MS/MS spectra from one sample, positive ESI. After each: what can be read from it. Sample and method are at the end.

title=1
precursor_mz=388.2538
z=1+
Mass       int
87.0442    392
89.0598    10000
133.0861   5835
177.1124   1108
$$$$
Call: [M+NH4]+ of C16H34O9; best candidate, uncertain: Octaethylene glycol, OCCOCCOCCOCCOCCOCCOCCOCCO. Class: Organooxygen compounds. RT = 694 s.
Peaks:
  89.0598 C4H9O2+
  133.0861 C6H13O3+
  177.1124 C8H17O4+
Candidates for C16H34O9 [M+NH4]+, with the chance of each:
  Octaethylene glycol, OCCOCCOCCOCCOCCOCCOCCOCCO 0.69
  something else 0.31

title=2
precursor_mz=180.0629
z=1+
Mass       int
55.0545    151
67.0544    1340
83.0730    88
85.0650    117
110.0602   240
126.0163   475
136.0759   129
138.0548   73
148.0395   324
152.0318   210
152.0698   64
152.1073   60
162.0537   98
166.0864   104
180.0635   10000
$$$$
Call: Tentative composition C7H9F3NO+. May be an in-source fragment. RT = 695 s.
Peaks:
  55.0545 C4H7+
  67.0544 C5H7+
  85.0650 C5H9O+ (loss of C2F3N)
  110.0602 C6H8NO+ (loss of CHF3)
  126.0163 C3H3F3NO+ (loss of C4H6)
  152.0318 C5H5F3NO+ (loss of C2H4)
  162.0537 C7H7F3N+ (loss of H2O)
  180.0635 precursor

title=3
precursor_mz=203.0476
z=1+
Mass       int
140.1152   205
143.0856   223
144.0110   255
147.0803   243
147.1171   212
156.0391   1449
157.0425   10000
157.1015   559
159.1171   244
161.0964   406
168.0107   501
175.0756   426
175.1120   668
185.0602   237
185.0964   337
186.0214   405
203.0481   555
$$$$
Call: Tentative composition C7H9N2O5+. The selected precursor is its M+2 isotope peak. RT = 696 s

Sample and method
Mass spectrometer: Q Exactive HF
Preparation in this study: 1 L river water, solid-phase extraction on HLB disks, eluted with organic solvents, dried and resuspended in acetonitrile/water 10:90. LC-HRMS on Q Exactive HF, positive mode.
This injection: setting: river, Luxembourg monitoring; material: river surface water; extract: solid-phase extraction (HLB disk), acetonitrile/water 10:90; method: LC-HRMS Q Exactive HF, positive mode
Dataset: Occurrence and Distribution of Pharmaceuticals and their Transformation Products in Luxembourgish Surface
